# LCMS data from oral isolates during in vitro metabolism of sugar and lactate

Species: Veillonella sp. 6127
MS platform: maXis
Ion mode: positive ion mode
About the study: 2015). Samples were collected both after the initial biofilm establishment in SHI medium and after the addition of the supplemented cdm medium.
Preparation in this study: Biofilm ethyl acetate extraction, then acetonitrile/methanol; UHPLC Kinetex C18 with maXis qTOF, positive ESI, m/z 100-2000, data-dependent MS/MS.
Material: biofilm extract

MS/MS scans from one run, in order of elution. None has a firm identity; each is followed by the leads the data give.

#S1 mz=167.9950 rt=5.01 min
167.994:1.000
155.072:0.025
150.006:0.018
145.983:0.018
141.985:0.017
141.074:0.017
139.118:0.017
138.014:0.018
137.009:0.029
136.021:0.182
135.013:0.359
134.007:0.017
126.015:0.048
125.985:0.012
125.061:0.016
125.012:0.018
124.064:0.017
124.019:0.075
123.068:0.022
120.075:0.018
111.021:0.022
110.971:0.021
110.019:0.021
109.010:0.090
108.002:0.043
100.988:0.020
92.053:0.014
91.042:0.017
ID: [M+H]+ of C7H5NS2, probably 2-Mercaptobenzothiazole, Sc1nc2ccccc2s1. Likely class: Benzothiazoles. A better scan would help confirm this.
Annotated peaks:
- m/z 109.010 C6H5S+ loss of CHNS
- m/z 134.007 C7H4NS+ loss of H2S
- m/z 136.021 C7H6NS+ loss of S
- m/z 167.994 precursor
Possible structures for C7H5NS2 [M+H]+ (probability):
- 81% 2-Mercaptobenzothiazole, Sc1nc2ccccc2s1
- 19% something else

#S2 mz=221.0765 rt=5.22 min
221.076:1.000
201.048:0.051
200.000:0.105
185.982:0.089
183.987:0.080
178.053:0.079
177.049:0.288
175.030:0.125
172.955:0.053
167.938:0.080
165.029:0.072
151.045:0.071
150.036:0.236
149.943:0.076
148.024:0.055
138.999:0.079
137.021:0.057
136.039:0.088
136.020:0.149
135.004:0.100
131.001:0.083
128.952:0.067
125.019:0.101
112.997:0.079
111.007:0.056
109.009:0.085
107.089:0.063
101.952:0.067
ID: [M+H]+ of C11H12N2OS, probably 2-(4-Morpholinyl)benzothiazole, c1ccc2sc(N3CCOCC3)nc2c1.

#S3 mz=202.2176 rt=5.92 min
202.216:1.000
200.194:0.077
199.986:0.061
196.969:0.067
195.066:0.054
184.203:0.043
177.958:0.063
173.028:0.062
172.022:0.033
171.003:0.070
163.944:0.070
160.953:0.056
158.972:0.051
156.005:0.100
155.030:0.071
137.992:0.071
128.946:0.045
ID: Tentative composition C12H28NO+. A better scan would help confirm this.

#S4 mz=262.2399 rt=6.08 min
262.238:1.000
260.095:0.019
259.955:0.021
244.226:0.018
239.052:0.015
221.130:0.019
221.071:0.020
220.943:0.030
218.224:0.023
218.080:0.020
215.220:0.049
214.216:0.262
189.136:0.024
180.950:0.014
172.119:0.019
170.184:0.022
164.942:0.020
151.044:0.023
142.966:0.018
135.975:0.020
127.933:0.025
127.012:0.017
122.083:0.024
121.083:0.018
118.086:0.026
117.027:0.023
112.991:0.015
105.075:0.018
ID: C14H32NO3+; most likely C14H31NO3 as [M+H]+. No structure assigned. A better scan would help confirm this.
Annotated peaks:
- m/z 118.086 C5H12NO2+
- m/z 214.216 C13H28NO+ loss of CH4O2
- m/z 244.226 C14H30NO2+ loss of H2O
- m/z 262.238 precursor
Possible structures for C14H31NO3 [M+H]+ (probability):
- 28% N,N-bis(2-hydroxyethyl)decan-1-amine oxide, CCCCCCCCCC[N+]([O-])(CCO)CCO
- 72% something else

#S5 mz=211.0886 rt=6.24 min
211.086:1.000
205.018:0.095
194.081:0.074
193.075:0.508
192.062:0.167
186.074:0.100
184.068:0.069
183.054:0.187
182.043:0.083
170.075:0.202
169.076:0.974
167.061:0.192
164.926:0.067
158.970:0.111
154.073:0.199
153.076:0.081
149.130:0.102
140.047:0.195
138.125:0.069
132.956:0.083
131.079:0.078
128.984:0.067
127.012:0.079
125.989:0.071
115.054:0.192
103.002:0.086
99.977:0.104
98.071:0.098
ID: C13H11N2O+; most likely C13H10N2O as [M+H]+. No structure assigned.
Annotated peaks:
- m/z 115.054 C9H7+ loss of C4H4N2O
- m/z 167.061 C11H7N2+ loss of C2H4O
- m/z 169.076 C11H9N2+ loss of C2H2O
- m/z 183.054 C11H7N2O+ loss of C2H4
- m/z 193.075 C13H9N2+ loss of H2O
- m/z 211.086 precursor
Possible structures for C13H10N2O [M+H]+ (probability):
- 43% 1-acetyl beta carboline, CC(=O)c1nccc2c1[nH]c1ccccc12
- 57% something else

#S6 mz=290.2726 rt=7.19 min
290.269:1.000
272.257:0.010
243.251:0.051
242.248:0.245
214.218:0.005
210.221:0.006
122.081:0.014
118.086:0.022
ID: Tentative composition C16H36NO3+. A better scan would help confirm this.
Annotated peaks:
- m/z 118.086 C5H12NO2+
- m/z 122.081 C4H12NO3+
- m/z 242.248 C15H32NO+ loss of CH4O2
- m/z 272.257 C16H34NO2+ loss of H2O
- m/z 290.269 precursor

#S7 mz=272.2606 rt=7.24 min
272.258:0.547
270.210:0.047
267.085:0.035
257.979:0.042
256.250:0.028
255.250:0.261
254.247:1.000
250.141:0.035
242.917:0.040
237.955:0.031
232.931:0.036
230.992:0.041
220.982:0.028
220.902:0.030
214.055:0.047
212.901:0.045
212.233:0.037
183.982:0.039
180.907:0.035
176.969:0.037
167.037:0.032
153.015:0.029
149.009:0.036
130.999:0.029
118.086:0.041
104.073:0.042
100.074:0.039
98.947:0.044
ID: C16H34NO2+; most likely C16H33NO2 as [M+H]+. No structure assigned.
Annotated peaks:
- m/z 118.086 C5H12NO2+
- m/z 254.247 C16H32NO+ loss of H2O
- m/z 272.258 precursor
Possible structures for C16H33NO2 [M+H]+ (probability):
- 10% 3-dehydrohexadecasphinganine, CCCCCCCCCCCCCC(=O)C(N)CO
- 90% something else

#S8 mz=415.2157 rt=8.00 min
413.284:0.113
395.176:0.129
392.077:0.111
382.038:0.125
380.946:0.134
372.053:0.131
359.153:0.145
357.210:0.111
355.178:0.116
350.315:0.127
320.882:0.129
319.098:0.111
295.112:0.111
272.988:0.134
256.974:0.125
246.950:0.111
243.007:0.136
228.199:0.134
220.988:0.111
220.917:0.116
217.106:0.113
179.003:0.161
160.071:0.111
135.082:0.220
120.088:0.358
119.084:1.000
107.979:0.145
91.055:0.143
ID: Tentative composition C24H31O6+. A better scan would help confirm this. Much of the strong signal is not assigned to this ion.

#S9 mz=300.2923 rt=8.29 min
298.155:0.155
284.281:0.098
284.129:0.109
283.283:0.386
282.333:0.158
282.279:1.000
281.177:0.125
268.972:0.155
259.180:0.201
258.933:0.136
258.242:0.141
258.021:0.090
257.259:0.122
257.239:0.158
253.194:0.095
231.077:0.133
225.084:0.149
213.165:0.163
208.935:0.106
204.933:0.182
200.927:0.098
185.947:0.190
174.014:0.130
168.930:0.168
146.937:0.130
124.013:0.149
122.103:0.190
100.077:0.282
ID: The ion is C18H38NO2+.

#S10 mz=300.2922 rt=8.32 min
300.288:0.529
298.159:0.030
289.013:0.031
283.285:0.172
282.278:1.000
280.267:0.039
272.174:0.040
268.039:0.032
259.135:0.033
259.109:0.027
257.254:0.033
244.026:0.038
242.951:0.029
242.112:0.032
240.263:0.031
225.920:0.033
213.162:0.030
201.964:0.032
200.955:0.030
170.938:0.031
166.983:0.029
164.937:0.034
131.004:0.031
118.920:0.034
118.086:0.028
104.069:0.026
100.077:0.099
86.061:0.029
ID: Tentatively the lipid SPB 18:1;O2 (C18H37NO2, [M+H]+).
Annotated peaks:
- m/z 100.077 C5H10NO+
- m/z 282.278 C18H36NO+ loss of H2O
- m/z 300.288 precursor

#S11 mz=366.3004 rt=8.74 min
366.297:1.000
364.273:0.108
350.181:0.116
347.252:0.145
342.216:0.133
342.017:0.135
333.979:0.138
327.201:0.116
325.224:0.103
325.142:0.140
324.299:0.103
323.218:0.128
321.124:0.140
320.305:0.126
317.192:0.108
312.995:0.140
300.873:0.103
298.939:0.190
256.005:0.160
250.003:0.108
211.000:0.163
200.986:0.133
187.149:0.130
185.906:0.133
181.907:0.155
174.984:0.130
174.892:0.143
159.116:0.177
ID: Tentative composition C20H41NNaO3+. Another ion of the same compound would help confirm this. Much of the strong signal is not assigned to this ion.

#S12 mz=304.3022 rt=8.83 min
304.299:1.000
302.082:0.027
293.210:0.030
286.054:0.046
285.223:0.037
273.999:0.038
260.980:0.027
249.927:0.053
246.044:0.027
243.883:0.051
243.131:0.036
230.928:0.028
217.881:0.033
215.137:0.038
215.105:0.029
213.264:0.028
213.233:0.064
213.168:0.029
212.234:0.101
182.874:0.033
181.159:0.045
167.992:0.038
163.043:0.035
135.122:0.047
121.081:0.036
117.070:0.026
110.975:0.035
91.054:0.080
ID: [M]+ of C21H38N; a weak lead is Benzododecinium, CCCCCCCCCCCC[N+](C)(C)Cc1ccccc1 or something close to it.

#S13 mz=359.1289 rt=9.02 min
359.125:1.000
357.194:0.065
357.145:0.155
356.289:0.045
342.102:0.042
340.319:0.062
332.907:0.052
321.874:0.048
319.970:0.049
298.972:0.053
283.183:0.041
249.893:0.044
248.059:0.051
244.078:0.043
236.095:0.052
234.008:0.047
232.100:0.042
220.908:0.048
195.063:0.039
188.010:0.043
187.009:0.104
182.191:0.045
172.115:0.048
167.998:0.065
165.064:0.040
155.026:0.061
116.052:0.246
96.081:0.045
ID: Mass differences fit NH3 to 342.102. Fragments with one fitting formula: 96.081 C6H10N+.

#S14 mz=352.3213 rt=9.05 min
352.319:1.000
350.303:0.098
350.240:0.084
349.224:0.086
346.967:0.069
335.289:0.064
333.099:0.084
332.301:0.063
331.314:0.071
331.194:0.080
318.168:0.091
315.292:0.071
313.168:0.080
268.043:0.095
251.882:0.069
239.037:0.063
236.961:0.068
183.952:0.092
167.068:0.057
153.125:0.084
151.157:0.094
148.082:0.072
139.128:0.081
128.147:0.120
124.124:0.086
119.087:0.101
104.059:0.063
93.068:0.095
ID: Tentative composition C20H43NNaO2+. Another ion of the same compound would help confirm this.

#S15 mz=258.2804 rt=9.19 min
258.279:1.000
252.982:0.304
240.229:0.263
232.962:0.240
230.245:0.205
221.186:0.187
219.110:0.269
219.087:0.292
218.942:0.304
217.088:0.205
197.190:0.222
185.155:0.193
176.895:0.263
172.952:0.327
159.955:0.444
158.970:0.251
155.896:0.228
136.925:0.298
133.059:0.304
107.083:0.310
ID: Tentative composition C16H36NO+. A better scan would help confirm this. Much of the strong signal is not assigned to this ion.

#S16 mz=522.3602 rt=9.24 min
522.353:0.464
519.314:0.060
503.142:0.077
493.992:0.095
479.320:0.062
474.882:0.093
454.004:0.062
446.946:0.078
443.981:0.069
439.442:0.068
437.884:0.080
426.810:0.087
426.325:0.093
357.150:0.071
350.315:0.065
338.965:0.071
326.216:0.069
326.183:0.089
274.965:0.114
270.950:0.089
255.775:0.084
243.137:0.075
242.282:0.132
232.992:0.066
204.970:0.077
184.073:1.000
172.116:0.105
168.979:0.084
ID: Tentative composition C26H53NO7P+. Likely class: Glycerophospholipids.
Annotated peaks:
- m/z 184.073 C5H15NO4P+
- m/z 242.282 C16H36N+
- m/z 522.353 precursor

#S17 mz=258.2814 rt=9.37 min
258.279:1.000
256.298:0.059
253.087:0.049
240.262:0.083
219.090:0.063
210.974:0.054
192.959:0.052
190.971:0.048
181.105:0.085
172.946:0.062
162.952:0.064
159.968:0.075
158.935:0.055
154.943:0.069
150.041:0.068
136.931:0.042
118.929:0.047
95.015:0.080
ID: Tentative composition C16H36NO+. A better scan would help confirm this.

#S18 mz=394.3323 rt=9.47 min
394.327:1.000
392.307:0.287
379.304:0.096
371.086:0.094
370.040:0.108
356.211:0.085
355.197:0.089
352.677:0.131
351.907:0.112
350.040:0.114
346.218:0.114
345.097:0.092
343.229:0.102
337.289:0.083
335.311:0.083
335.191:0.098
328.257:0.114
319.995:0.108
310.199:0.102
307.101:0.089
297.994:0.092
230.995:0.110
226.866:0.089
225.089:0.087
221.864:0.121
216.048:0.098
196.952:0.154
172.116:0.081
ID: Tentative composition C22H45NNaO3+. Another ion of the same compound would help confirm this. Much of the strong signal is not assigned to this ion.

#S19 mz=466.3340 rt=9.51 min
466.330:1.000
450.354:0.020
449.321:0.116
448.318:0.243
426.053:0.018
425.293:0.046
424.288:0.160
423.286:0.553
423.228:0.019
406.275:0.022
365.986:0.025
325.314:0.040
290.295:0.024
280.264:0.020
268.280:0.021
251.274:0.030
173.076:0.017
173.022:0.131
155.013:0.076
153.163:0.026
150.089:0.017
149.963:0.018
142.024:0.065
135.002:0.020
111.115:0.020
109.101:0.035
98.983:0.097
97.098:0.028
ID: C23H49NO6P+; most likely C23H48NO6P as [M+H]+. No structure assigned. Likely class: Glycerophospholipids.
Annotated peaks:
- m/z 98.983 H4O4P+
- m/z 109.101 C8H13+
- m/z 142.024 C2H9NO4P+
- m/z 153.163 C11H21+
- m/z 251.274 C18H35+
- m/z 423.286 C21H44O6P+ loss of C2H5N
- m/z 448.318 C23H47NO5P+ loss of H2O
- m/z 466.330 precursor
